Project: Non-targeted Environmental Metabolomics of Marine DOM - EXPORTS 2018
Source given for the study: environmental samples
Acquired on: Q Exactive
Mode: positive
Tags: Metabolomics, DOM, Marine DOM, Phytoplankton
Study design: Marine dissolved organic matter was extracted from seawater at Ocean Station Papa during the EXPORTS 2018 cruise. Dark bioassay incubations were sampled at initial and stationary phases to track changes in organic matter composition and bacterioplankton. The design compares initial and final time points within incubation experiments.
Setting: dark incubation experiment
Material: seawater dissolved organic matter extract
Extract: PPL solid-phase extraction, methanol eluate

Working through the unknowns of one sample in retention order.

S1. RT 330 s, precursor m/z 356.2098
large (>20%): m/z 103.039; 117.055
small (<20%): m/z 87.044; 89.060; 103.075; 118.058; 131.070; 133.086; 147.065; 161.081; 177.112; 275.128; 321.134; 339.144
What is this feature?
Low-mass fragments fit 133.086 C6H13O3+, 117.055 C5H9O3+, 103.075 C5H11O2+, 103.039 C4H7O3+, 89.060 C4H9O2+, 87.044 C4H7O2+. Commonly read as 89.060 (polyethylene glycol unit), though other structures fit. Tentative formulas, best first: C15H34NO6S+ 0.13.

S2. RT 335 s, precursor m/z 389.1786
large (>20%): m/z 317.157 [C13H26NaO7+ (loss of C3H4O2)]; 331.173 [C14H28NaO7+ (loss of C2H2O2)]; 389.178 [precursor]
small (<20%): m/z 95.086; 107.085; 109.065; 119.086; 121.065; 121.102; 123.081; 145.101; 157.101; 159.081; 173.097; 177.092; 273.134; 273.167 [C12H26NaO5+]; 279.138; 283.133; 297.149; 317.194 [C14H30NaO6+ (loss of C2O3)]; 325.143; 325.181; 343.157; 353.134; 354.163; 371.146; 371.187
Annotation?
Likely formula C16H30O9 ([M+Na]+, ion C16H30NaO9+). (p = 0.83)

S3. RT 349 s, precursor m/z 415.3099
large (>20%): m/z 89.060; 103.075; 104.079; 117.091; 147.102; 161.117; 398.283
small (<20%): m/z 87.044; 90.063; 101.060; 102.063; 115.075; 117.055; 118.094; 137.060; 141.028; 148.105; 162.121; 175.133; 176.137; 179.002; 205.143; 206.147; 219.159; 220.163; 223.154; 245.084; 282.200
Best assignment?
Likely formula C19H40O8 ([M+NH4]+, ion C19H44NO8+). Likely class: Organooxygen compounds. The selected precursor is its M+1 isotope peak. (p = 0.83)

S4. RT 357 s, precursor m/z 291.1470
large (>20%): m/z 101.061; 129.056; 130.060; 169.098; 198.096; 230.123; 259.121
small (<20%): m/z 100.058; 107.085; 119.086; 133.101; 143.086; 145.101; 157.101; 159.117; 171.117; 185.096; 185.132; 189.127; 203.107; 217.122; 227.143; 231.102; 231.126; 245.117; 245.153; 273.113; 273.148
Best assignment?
Mass differences fit CH4O to 259.121. Low-mass fragments fit 171.117 C13H15+, 159.117 C12H15+, 157.101 C12H13+, 145.101 C11H13+, 119.086 C9H11+.

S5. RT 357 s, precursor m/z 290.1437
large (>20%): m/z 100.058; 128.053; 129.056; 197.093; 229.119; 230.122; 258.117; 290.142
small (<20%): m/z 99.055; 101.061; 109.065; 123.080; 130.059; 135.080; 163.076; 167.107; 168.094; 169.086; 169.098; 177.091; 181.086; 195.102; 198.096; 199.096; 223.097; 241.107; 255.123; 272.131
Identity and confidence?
Mass differences fit CH4O to 258.117. Low-mass fragments fit 167.107 C10H15O2+, 123.080 C8H11O+.

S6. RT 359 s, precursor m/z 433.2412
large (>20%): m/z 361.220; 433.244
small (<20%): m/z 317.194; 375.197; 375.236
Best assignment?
Tentative formulas, best first: C19H38NaO9+ 0.49; C25H37O4S+ 0.21.

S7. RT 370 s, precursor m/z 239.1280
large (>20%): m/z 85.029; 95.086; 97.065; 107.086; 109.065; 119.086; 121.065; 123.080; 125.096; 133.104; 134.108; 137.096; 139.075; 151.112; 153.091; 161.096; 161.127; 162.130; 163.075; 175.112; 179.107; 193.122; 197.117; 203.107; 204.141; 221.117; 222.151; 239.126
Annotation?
Mass differences fit H2O to 221.117, CH2O2 to 193.122, C2H4O2 to 179.107, C5H8O4 to 107.086. Low-mass fragments fit 151.112 C10H15O+, 137.096 C9H13O+, 125.096 C8H13O+, 123.080 C8H11O+, 121.065 C8H9O+, 119.086 C9H11+, 109.065 C7H9O+, 107.086 C8H11+, 97.065 C6H9O+, 95.086 C7H11+, 85.029 C4H5O2+.

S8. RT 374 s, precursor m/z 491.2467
large (>20%): m/z 361.220 [C16H34NaO7+]; 419.225 [C18H36NaO9+ (loss of C3H4O2)]; 491.246 [precursor]
small (<20%): m/z 220.955; 279.045; 433.241 [C19H38NaO9+ (loss of C2H2O2)]
Which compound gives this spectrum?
Likely formula C21H40O11 ([M+Na]+, ion C21H40NaO11+). Likely class: Carboxylic acids and derivatives. Another ion of the same compound would help confirm this. (p = 0.89)

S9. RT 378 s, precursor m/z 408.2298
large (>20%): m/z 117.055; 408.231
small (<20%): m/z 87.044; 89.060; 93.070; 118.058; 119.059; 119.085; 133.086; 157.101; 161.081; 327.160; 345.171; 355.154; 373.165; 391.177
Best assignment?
Low-mass fragments fit 161.081 C7H13O4+, 133.086 C6H13O3+, 117.055 C5H9O3+, 89.060 C4H9O2+. Tentative formulas, best first: C22H35NO4P+ 0.10.

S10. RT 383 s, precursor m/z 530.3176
large (>20%): m/z 117.055 [C5H9O3+]; 131.070 [C6H11O3+]
small (<20%): m/z 87.044; 89.060 [C4H9O2+]; 101.060; 103.039 [C4H7O3+]; 103.075 [C5H11O2+]; 133.086 [C6H13O3+]; 147.102 [C7H15O3+]; 161.081; 161.117; 175.097 [C8H15O4+]; 191.128; 219.123
What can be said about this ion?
Likely formula C23H44O12 ([M+NH4]+, ion C23H48NO12+). Likely class: Carboxylic acids and derivatives. (p = 0.88).
Structure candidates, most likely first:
- COC(=O)COCCOCCOCCOCCOCCOCCOCCOCC(=O)OC(C)(C)C as [M+NH4]+ 16%
- CCOC(=O)CCOCCOCCOCCOCCOCCOCCOCCOCCC(=O)OC as [M+NH4]+ 8%
- NCCOCCOCCOCCOCCOCCOCCOCCOCCOCCOCCC(=O)O as [M+H]+ 6%
- COC(=O)COCCOCCOCCOCCOCCOCCOCCOCCOCCOCCN as [M+H]+ 5%
- C=COCCOCCOCCOCCOCCOCCOCCOCCOCCOCC(=O)OC as [M+NH4]+ 3%
- not listed 62%

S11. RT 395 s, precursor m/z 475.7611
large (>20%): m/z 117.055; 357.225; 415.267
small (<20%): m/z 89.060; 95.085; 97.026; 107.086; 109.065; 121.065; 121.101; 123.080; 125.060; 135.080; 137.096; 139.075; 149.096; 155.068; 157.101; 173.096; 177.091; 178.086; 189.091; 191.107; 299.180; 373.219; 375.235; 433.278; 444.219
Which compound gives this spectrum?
Low-mass fragments fit 117.055 C5H9O3+, 109.065 C7H9O+, 89.060 C4H9O2+.

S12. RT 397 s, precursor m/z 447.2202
large (>20%): m/z 375.236 [C17H36NaO7+ (loss of C2O3)]
small (<20%): m/z 389.214 [C17H34NaO8+ (loss of C2H2O2)]; 389.253
Which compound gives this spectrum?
Likely formula C19H36O10 ([M+Na]+, ion C19H36NaO10+). Another ion of the same compound would help confirm this. (p = 0.84)

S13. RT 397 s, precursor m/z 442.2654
large (>20%): m/z 117.055 [C5H9O3+]; 131.070 [C6H11O3+]
small (<20%): m/z 87.044; 103.039; 103.075 [C5H11O2+]; 117.091 [C6H13O2+]; 145.086 [C7H13O3+]; 161.117; 175.097 [C8H15O4+]; 189.112; 407.166; 425.274
Annotation?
Likely formula C19H36O10 ([M+NH4]+, ion C19H40NO10+). (p = 0.90)

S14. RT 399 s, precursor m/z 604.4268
large (>20%): m/z 75.044 [C3H7O2+]; 89.060 [C4H9O2+]; 97.065 [C6H9O+]; 99.081 [C6H11O+]; 101.060 [C5H9O2+]; 103.075 [C5H11O2+]; 113.060 [C6H9O2+]; 115.075 [C6H11O2+]; 117.091 [C6H13O2+]; 131.070 [C6H11O3+]; 133.086 [C6H13O3+]; 147.102 [C7H15O3+]; 161.117 [C8H17O3+]; 173.117 [C9H17O3+]; 191.128 [C9H19O4+]
small (<20%): m/z 85.065 [C5H9O+]; 87.044 [C4H7O2+]; 99.044 [C5H7O2+]; 117.055 [C5H9O3+]; 159.102 [C8H15O3+]; 175.133 [C9H19O3+]; 177.112 [C8H17O4+]; 205.144 [C10H21O4+]; 231.159 [C12H23O4+]; 235.155 [C11H23O5+]; 249.170 [C12H25O5+]; 293.197 [C14H29O6+]; 587.403
What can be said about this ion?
Likely formula C28H58O12 ([M+NH4]+, ion C28H62NO12+). Likely class: Organooxygen compounds. (p = 0.87)

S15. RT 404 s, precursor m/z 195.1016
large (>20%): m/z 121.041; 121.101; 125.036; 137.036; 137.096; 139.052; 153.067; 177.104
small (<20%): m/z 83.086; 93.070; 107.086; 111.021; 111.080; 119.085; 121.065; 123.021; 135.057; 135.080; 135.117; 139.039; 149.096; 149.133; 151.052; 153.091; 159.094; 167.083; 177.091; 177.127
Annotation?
Likely formula C11H14O3 ([M+H]+, ion C11H15O3+).

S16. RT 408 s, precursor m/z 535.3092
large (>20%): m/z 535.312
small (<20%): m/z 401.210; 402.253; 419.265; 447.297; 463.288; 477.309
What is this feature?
Ion formula C24H48NaO11+; adduct and structure open. Another ion of the same compound would help confirm this.

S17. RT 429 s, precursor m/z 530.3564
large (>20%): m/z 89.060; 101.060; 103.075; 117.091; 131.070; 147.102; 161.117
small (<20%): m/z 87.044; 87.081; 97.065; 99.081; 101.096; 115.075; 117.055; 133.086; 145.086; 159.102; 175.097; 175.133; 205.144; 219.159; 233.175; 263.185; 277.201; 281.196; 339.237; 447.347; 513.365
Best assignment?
Low-mass fragments fit 161.117 C8H17O3+, 147.102 C7H15O3+, 145.086 C7H13O3+, 131.070 C6H11O3+, 117.091 C6H13O2+, 117.055 C5H9O3+, 115.075 C6H11O2+, 103.075 C5H11O2+, 101.060 C5H9O2+, 89.060 C4H9O2+, 87.044 C4H7O2+. Commonly read as 89.060 (polyethylene glycol unit), though other structures fit. Tentative formulas, best first: C28H49N3NaO5+ 0.08.

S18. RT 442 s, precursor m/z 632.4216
large (>20%): m/z 117.055 [C5H9O3+]; 131.070 [C6H11O3+]
small (<20%): m/z 87.044; 89.060 [C4H9O2+]; 101.060 [C5H9O2+]; 103.039; 103.075 [C5H11O2+]; 115.076; 117.091; 133.086 [C6H13O3+]; 147.102 [C7H15O3+]; 161.081 [C7H13O4+]; 161.117; 173.117; 175.097 [C8H15O4+]; 191.128; 219.123
Best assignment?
Tentatively CCCCCCOCCOCCOCCOCCOCCOCCOCCOCCOCCOCCOCC(=O)OC or a related isomer (C29H58O13, [M+NH4]+). Likely class: Carboxylic acids and derivatives. (p = 0.50).
Structure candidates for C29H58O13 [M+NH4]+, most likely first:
- CCCCCCOCCOCCOCCOCCOCCOCCOCCOCCOCCOCCOCC(=O)OC 39%
- CCCCCCOCCOCCOCCOCCOCCOCCOCCOCCOCCOCCOCCC(=O)O 4%
- not listed 57%

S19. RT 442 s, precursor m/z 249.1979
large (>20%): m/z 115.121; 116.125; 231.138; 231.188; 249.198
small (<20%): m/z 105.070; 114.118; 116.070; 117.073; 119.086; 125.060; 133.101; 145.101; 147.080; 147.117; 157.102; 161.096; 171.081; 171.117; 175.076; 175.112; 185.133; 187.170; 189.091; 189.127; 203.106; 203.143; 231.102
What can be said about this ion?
Mass differences fit H2O to 231.188. Low-mass fragments fit 147.117 C11H15+, 145.101 C11H13+, 133.101 C10H13+, 119.086 C9H11+, 105.070 C8H9+.
